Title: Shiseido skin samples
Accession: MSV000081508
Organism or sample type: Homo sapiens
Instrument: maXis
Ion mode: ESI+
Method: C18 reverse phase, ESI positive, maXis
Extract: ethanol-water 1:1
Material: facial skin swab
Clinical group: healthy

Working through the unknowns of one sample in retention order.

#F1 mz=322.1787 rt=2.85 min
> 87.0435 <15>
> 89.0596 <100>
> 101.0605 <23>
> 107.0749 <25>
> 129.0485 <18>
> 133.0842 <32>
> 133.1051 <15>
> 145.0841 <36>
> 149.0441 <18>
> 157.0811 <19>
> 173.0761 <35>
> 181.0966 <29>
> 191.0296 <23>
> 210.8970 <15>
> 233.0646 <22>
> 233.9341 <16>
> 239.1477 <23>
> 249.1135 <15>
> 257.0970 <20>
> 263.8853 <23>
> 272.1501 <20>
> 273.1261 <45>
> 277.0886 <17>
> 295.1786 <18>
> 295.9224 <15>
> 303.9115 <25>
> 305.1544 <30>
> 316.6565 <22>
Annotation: Precursor loses NH3 to 305.1544. Small ions: 89.0596 C4H9O2+, 87.0435 C4H7O2+. Ranked ion formulas (unconfirmed): C13H28N3O4S+ 0.44. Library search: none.

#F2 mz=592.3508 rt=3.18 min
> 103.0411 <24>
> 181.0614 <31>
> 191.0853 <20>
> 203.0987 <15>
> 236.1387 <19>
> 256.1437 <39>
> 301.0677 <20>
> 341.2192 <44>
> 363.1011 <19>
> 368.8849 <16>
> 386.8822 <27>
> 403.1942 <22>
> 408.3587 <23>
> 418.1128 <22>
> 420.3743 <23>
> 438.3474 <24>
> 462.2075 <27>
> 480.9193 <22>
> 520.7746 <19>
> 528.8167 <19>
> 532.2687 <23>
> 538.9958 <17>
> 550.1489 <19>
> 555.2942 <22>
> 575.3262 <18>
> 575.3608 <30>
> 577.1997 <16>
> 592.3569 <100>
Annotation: Precursor loses NH3 to 575.3262. Formula: undetermined. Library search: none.

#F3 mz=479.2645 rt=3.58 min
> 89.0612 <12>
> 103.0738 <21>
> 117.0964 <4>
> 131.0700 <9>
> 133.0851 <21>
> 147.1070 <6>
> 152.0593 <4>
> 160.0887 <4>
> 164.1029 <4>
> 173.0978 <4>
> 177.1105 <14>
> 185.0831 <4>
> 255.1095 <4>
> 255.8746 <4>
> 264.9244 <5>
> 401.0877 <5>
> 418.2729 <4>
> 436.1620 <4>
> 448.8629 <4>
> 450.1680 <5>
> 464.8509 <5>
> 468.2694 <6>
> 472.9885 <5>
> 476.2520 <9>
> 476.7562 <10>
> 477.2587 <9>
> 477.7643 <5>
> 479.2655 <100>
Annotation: Small ions: 89.0612 C4H9O2+. Ranked ion formulas (unconfirmed): C26H39O8+ 0.22. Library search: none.

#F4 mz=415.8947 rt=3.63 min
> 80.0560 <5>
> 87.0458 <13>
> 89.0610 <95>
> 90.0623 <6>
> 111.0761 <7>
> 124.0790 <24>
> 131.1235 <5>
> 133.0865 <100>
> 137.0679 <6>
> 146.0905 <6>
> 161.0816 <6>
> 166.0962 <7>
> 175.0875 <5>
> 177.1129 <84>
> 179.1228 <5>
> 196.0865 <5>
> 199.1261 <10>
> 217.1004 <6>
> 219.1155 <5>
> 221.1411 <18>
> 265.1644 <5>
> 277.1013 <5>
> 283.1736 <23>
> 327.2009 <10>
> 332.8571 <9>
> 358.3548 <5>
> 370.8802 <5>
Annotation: Small ions: 89.0610 C4H9O2+, 87.0458 C4H7O2+. Formula: undetermined. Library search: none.

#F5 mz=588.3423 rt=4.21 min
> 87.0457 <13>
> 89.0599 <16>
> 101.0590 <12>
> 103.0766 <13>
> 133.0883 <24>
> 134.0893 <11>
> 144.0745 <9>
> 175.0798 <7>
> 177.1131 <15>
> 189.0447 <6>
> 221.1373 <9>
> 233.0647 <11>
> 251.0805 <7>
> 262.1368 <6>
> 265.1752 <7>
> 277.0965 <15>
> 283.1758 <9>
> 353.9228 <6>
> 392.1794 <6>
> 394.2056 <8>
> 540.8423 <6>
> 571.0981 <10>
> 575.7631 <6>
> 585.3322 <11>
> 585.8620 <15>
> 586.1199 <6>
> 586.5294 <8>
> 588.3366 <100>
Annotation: Small ions: 89.0599 C4H9O2+, 87.0457 C4H7O2+. Formula: undetermined. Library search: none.

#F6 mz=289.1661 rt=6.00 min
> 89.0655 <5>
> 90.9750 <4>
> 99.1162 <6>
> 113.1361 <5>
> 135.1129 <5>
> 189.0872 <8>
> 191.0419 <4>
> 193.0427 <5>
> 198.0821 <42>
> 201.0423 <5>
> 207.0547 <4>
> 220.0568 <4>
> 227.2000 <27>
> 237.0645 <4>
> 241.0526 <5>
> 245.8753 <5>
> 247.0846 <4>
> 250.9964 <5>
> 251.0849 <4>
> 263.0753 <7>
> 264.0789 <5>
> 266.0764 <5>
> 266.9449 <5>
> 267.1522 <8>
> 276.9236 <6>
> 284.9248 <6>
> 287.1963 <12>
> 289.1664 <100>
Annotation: Precursor loses C6H8O6 to 113.1361. Small ions: 99.1162 C7H15+. Formula: undetermined. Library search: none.

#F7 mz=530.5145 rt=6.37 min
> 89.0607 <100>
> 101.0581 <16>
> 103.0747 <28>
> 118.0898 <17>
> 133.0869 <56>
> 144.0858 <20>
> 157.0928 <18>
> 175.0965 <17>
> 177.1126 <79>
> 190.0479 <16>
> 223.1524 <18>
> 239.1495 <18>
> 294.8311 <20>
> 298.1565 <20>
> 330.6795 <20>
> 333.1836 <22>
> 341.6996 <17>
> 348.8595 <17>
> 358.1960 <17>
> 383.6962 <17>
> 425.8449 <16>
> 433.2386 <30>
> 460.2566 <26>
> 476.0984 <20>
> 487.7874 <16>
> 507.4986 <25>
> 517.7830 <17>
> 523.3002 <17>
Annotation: Ion formula probably C32H68NO4+. Much of the strong signal is not assigned to this ion.

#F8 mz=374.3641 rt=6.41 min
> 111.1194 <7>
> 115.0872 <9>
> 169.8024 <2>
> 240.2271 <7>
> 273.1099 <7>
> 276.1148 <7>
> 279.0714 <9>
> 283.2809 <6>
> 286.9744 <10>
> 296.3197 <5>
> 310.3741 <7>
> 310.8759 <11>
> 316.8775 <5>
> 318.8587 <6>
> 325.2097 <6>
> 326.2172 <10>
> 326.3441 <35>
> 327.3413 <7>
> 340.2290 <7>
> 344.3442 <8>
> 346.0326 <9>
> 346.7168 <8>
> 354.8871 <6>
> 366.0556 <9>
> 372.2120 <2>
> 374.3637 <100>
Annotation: Precursor loses C6H6 to 296.3197. Small ions: 115.0872 C5H11N2O+. Formula: undetermined. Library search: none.
